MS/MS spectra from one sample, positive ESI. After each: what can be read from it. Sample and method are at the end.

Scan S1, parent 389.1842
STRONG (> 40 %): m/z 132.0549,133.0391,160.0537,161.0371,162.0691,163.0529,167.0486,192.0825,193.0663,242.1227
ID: Fragments with one fitting formula: 132.0549 C7H6N3+. No confident formula. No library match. Retention 28 s.

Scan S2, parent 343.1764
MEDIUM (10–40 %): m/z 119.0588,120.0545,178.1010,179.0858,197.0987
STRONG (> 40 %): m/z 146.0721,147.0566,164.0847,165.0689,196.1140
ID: No confident formula. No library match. Retention 35 s.

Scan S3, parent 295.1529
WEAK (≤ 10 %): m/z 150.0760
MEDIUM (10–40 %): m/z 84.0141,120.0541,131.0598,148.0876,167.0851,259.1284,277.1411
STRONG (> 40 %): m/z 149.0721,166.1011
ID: Precursor loses H2O to 277.1411. Fragments with one fitting formula: 131.0598 C8H7N2+. No confident formula. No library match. Retention 38 s.

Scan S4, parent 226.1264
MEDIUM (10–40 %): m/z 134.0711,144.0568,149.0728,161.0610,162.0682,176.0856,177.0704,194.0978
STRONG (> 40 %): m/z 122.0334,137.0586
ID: No confident formula. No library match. Retention 43 s.

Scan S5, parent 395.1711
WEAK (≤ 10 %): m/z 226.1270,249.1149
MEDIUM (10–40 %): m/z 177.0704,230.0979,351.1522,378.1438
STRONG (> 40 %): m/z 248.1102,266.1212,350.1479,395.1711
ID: Precursor loses NH3 to 378.1438, CH3NO to 350.1479. Formula candidates: C14H28N4O7P+ (82% of fragment height). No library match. Retention 44 s.

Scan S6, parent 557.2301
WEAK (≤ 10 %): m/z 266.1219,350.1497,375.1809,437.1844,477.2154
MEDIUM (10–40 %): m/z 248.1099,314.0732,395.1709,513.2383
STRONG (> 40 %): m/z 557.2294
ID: Precursor loses CO2 to 513.2383. No confident formula. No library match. Retention 47 s.

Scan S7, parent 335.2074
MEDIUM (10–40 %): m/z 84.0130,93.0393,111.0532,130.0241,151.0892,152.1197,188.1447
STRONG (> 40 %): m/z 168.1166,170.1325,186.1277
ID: No confident formula. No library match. Retention 54 s.

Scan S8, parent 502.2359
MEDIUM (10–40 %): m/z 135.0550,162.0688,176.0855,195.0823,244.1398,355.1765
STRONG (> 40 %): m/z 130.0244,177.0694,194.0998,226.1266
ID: Formula candidates: C19H41N3O8PS+ (100% of fragment height). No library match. Retention 57 s.

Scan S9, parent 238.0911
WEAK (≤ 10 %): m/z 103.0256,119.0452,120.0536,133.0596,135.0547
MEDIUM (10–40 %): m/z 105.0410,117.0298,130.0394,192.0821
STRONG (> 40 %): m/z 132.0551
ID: Fragments with one fitting formula: 132.0551 C7H6N3+, 130.0394 C7H4N3+. No confident formula. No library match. Retention 60 s.

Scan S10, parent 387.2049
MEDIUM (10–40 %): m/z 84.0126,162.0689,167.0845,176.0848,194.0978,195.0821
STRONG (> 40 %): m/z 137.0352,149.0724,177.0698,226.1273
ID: No confident formula. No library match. Retention 82 s.

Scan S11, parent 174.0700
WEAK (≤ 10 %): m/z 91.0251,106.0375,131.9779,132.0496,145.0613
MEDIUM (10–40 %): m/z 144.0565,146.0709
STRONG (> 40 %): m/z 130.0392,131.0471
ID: No confident formula. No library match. Retention 87 s.

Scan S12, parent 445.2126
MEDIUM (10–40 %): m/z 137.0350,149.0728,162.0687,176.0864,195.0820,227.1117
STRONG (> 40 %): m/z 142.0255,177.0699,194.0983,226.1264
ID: No confident formula. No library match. Retention 92 s.

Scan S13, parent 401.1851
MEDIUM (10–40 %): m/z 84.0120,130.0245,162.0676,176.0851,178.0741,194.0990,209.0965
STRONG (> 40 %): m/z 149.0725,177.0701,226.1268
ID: No confident formula. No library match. Retention 98 s.

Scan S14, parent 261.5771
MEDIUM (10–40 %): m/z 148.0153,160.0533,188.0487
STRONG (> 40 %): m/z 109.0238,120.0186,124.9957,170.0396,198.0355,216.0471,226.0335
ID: No confident formula. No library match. Retention 104 s.

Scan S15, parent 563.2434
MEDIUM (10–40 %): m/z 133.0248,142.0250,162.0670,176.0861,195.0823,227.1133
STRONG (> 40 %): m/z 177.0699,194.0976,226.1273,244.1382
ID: No confident formula. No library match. Retention 112 s.

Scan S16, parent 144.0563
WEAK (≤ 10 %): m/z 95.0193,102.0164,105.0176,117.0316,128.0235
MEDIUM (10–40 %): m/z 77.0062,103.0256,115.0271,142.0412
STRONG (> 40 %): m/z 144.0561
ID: No confident formula. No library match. Retention 119 s.

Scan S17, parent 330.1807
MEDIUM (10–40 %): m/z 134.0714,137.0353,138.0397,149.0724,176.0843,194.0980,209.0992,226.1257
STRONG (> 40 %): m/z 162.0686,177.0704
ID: No confident formula. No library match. Retention 123 s.

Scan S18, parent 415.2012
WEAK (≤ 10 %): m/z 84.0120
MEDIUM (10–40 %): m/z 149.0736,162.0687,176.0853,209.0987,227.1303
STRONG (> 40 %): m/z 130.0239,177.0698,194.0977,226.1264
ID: Formula candidates: C18H31N4O5S+ (96% of fragment height). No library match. Retention 130 s.

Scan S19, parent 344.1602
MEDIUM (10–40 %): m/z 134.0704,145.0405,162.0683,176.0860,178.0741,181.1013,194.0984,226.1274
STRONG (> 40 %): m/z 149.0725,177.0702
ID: Formula candidates: C16H21F3N3O2+ (74% of fragment height). If right, neutral C16H20F3N3O2, [M+H]+. Under C16H21F3N3O2+: peaks explained: 162.0683 C5H9FN3O2+, 149.0725 C5H10FN2O2+, 134.0704 C7H8N3+. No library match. Retention 136 s.

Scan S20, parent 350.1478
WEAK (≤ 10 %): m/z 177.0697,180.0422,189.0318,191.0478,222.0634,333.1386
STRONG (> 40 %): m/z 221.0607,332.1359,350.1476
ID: Best ion formula, uncertain: C18H21N3NaO3+. Confidence 0.50. Retention 139 s.
Fragment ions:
221.0607: C15H9O2+
332.1359: C18H19N3NaO2+ (loss of H2O)
350.1476: C18H21N3NaO3+ (precursor)

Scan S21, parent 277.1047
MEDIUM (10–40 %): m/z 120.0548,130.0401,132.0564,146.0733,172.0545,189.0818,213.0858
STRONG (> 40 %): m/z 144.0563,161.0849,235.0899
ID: Best ion formula, uncertain: C11H13N6O3+. Confidence 0.55. Retention 154 s.
Fragment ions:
120.0548: C6H6N3+
130.0401: C7H4N3+
132.0564: C7H6N3+
144.0563: C8H6N3+
213.0858: C7H11N5O3+•

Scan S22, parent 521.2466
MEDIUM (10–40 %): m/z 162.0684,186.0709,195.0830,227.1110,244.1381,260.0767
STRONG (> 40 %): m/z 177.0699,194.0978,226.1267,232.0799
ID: No confident formula. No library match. Retention 170 s.

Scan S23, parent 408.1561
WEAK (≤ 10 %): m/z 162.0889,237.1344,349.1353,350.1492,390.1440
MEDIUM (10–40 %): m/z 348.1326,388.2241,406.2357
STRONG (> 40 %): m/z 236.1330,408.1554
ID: Precursor loses C2H4O2 to 348.1326. Formula candidates: C20H21F3N3O3+ (73% of fragment height). If right, neutral C20H20F3N3O3, [M+H]+. Under C20H21F3N3O3+: fragments: 390.1440 C20H19F3N3O2+, 348.1326 C18H17F3N3O+. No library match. Retention 171 s.

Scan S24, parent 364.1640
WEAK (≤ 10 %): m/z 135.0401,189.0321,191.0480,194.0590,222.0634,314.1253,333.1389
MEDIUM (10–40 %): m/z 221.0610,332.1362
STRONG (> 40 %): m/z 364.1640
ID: C19H23N3NaO3+; most likely C19H23N3O3 as [M+Na]+. No structure assigned. Retention 173 s.

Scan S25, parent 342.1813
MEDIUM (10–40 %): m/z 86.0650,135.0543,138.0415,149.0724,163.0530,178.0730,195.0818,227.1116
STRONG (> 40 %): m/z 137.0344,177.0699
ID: Best ion formula, uncertain: C19H24N3O3+. Confidence 0.58. Retention 174 s.
Fragment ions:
137.0344: C6H5N2O2+
138.0415: C6H6N2O2+•
177.0699: C14H9+

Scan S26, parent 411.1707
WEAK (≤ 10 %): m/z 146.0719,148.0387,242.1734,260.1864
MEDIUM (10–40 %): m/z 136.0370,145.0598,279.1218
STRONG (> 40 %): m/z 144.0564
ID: Formula candidates: C18H27N4O5S+ (84% of fragment height). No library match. Retention 186 s.

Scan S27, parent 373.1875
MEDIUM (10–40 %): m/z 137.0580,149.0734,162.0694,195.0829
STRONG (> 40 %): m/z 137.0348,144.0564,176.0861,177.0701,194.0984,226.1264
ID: No confident formula. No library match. Retention 190 s.

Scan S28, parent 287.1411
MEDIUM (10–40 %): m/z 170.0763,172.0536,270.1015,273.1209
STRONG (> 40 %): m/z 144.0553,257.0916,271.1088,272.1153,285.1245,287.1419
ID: No confident formula. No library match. Retention 203 s.

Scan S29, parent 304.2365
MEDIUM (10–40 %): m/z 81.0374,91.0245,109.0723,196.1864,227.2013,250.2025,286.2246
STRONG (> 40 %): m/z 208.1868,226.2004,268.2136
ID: Precursor loses H2O to 286.2246, 2 H2O to 268.2136. No confident formula. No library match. Retention 208 s.

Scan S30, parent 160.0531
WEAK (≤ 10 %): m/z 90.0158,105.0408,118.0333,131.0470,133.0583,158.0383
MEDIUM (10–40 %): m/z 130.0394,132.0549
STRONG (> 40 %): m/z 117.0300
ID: No confident formula. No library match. Retention 210 s.

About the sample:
Sample origin: Tricholoma dulciolens
MS platform: impact HD
Study design: Wild mushroom fruiting bodies collected at a regional mushroom festival were profiled by untargeted LC-MS/MS to catalogue their metabolites. Samples are many different species with no treatment groups; blanks and QC runs are included.
Setting: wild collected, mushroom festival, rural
Material: mushroom fruiting body tissue
Extract: methanol
Project: Mount Pisgah Mushrooms 2019 Samples
Tags: Mushrooms, Mount Pisgah
